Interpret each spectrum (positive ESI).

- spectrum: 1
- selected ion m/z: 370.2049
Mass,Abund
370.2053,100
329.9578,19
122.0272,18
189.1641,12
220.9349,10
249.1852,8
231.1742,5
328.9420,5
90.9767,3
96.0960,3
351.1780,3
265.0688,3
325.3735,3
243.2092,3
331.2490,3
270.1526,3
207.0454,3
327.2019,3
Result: Tentative composition C19H32NO4S+. A better scan would help confirm this. CE 10.

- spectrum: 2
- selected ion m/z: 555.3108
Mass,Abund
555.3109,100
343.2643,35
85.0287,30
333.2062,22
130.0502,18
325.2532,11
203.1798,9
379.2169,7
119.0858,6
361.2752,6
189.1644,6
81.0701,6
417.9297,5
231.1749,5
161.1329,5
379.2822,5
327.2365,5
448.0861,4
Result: By mass alone: 161.1329 C12H17+, 130.0502 C5H8NO3+, 119.0858 C9H11+, 85.0287 C4H5O2+, 81.0701 C6H9+. Candidate ion formulas, none certain: C28H47N2O7S+ (score 0.19, explains 77%). CE 25.

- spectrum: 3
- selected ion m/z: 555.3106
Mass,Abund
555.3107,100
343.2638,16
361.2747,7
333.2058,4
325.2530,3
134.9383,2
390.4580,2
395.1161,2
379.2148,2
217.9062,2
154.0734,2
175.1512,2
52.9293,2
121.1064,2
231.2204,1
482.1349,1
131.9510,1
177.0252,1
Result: Candidate ion formulas, none certain: C28H47N2O7S+ (score 0.26, explains 46%). CE 15.

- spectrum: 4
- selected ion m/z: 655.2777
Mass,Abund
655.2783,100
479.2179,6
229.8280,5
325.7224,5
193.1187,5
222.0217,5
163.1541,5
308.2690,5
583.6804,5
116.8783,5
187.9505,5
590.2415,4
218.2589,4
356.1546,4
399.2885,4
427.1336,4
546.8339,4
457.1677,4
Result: Tentative composition C36H39N4O8+. A better scan would help confirm this. CE 10.

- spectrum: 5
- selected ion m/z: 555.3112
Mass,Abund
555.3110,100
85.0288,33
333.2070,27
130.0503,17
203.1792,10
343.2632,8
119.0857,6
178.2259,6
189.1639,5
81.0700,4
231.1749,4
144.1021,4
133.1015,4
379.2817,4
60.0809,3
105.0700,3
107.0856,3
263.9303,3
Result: By mass alone: 144.1021 C7H14NO2+, 133.1015 C10H13+, 130.0503 C5H8NO3+, 119.0857 C9H11+, 107.0856 C8H11+, 105.0700 C8H9+, 85.0288 C4H5O2+, 81.0700 C6H9+, 60.0809 C3H10N+. Commonly read as 85.0288 (the acylcarnitine marker), though other structures fit. Candidate ion formulas, none certain: C28H47N2O7S+ (score 0.10, explains 89%). CE 25.

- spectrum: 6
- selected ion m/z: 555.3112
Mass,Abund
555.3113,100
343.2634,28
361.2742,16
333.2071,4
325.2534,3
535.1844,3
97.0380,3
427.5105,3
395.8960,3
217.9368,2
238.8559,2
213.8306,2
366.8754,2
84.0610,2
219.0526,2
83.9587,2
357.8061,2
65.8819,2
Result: Candidate ion formulas, none certain: C36H43O5+ (score 0.16, explains 37%). CE 15.

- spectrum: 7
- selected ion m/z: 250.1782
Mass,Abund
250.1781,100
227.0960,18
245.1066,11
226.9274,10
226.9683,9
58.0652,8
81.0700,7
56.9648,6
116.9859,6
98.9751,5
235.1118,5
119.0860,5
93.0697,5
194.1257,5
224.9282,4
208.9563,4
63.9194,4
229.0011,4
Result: By mass alone: 93.0697 C7H9+, 81.0700 C6H9+, 58.0652 C3H8N+. CE 30.

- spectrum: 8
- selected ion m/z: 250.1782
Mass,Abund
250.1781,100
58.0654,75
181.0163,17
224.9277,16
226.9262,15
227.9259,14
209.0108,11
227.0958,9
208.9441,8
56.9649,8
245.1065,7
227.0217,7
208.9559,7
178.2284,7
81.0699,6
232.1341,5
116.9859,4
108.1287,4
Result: By mass alone: 81.0699 C6H9+, 58.0654 C3H8N+. CE 30.

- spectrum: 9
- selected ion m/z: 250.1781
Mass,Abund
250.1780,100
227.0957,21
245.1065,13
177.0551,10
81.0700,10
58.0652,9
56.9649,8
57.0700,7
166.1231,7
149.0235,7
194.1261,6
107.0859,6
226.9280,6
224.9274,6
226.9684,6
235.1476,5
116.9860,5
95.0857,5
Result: By mass alone: 95.0857 C7H11+, 81.0700 C6H9+, 58.0652 C3H8N+, 57.0700 C4H9+. CE 30.

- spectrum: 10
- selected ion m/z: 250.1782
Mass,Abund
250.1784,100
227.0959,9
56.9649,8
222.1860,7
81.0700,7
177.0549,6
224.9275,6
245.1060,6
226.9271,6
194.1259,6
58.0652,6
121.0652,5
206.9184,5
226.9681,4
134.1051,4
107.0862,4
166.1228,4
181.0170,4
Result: By mass alone: 81.0700 C6H9+, 58.0652 C3H8N+. CE 30.

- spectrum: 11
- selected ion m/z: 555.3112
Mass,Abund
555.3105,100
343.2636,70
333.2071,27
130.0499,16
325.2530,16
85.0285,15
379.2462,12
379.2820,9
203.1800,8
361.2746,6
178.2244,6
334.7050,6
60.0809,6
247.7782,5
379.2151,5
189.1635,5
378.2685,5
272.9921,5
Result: By mass alone: 130.0499 C5H8NO3+, 85.0285 C4H5O2+, 60.0809 C3H10N+. Commonly read as 85.0285 (the acylcarnitine marker), though other structures fit. Candidate ion formulas, none certain: C28H47N2O7S+ (score 0.11, explains 75%). CE 25.

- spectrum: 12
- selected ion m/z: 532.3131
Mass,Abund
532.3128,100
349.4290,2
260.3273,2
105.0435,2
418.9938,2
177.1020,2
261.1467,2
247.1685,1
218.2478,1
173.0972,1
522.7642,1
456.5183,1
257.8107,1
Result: Tentative composition C26H46NO10+. A better scan would help confirm this. CE 15.

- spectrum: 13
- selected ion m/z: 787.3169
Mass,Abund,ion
405.1531,100,C19H26NaO8+
161.1329,7,C12H17+
479.1396,6,C19H27O14+
387.1436,4,
363.1305,3,
345.1192,3,
423.1509,3,
229.1213,2,
Result: Tentative composition C38H52NaO16+. A better scan would help confirm this. CE 25.

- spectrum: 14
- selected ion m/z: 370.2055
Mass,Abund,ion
370.2053,100,C19H32NO4S+ (precursor)
160.0607,8,C6H10NO4+
324.1995,6,C18H30NO2S+
310.1838,3,C17H28NO2S+
327.2021,2,
329.1060,1,
324.2293,1,C19H32O4+•
347.1169,1,
177.1126,1,
342.2115,1,
329.1407,1,
352.3078,1,
281.1576,1,C16H25O2S+
352.2180,1,
255.0691,1,C12H15O4S+
53.9278,1,
251.8707,1,
271.7871,1,
Result: Tentative composition C19H32NO4S+. A better scan would help confirm this. CE 10.

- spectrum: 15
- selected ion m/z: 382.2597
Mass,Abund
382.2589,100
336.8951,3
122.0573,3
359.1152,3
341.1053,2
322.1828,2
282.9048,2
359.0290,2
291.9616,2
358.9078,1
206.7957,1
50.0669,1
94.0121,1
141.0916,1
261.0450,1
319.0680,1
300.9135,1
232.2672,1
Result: Ion formula C21H36NO5+; adduct and structure open. A better scan would help confirm this. CE 15.

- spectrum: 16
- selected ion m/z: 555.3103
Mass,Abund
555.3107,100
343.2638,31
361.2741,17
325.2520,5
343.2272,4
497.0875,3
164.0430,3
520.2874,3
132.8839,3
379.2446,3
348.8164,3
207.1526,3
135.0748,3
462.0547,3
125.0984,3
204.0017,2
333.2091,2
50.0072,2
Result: Candidate ion formulas, none certain: C28H47N2O7S+ (score 0.22, explains 50%). CE 15.

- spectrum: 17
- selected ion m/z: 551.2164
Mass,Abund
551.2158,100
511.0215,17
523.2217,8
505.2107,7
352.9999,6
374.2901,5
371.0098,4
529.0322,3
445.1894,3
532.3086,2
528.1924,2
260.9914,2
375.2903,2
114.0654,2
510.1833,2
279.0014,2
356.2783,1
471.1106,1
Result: Tentative composition C31H32N2NaO6+. A better scan would help confirm this. CE 10.

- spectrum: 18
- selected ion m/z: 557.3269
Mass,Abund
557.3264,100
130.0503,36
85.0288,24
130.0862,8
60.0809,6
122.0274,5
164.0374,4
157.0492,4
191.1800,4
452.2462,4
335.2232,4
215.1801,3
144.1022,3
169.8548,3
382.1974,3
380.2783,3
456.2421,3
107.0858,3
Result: By mass alone: 144.1022 C7H14NO2+, 130.0862 C6H12NO2+, 130.0503 C5H8NO3+, 107.0858 C8H11+, 85.0288 C4H5O2+, 60.0809 C3H10N+. Commonly read as 85.0288 (the acylcarnitine marker), though other structures fit. CE 25.

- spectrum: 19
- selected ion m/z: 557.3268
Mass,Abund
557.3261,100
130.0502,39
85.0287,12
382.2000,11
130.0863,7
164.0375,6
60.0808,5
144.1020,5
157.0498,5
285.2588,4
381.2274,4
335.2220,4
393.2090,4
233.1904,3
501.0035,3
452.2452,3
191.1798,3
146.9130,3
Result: By mass alone: 157.0498 C7H9O4+, 144.1020 C7H14NO2+, 130.0863 C6H12NO2+, 130.0502 C5H8NO3+, 85.0287 C4H5O2+, 60.0808 C3H10N+. Commonly read as 85.0287 (the acylcarnitine marker), though other structures fit. CE 25.

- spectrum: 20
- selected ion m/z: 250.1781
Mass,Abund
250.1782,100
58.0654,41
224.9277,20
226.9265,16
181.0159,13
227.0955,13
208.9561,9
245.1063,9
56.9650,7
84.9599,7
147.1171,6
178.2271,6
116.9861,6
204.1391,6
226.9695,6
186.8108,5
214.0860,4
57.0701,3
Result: By mass alone: 58.0654 C3H8N+, 57.0701 C4H9+. CE 30.

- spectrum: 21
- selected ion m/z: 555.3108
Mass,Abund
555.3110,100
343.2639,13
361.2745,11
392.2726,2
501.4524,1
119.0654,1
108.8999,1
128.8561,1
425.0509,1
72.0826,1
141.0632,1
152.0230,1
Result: Candidate ion formulas, none certain: C36H43O5+ (score 0.52, explains 51%). Top candidate: [M+H]+ of C36H42O5. CE 10.

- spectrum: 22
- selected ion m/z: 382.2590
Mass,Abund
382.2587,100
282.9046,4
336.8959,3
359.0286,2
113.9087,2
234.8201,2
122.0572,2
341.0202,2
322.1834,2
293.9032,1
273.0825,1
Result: Ion formula C21H36NO5+; adduct and structure open. A better scan would help confirm this. CE 15.

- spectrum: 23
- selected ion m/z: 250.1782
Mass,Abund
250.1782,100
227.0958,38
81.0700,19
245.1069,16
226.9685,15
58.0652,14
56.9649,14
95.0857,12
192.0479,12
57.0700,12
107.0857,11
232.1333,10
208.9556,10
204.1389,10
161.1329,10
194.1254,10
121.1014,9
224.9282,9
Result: By mass alone: 95.0857 C7H11+, 81.0700 C6H9+, 58.0652 C3H8N+, 57.0700 C4H9+. CE 30.

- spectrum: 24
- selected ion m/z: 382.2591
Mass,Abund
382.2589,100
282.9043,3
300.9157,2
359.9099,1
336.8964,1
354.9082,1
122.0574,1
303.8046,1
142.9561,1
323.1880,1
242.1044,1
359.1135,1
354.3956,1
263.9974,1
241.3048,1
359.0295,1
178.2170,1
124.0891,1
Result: Ion formula C21H36NO5+; adduct and structure open. A better scan would help confirm this. CE 10.

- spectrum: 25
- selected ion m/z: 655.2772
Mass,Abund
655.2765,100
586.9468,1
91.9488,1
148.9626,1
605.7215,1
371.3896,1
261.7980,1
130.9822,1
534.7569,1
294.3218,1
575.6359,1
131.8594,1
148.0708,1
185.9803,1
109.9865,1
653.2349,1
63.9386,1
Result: Tentative composition C36H39N4O8+. A better scan would help confirm this. CE 25.

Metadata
Organism listed for the study: Homo sapiens
Project: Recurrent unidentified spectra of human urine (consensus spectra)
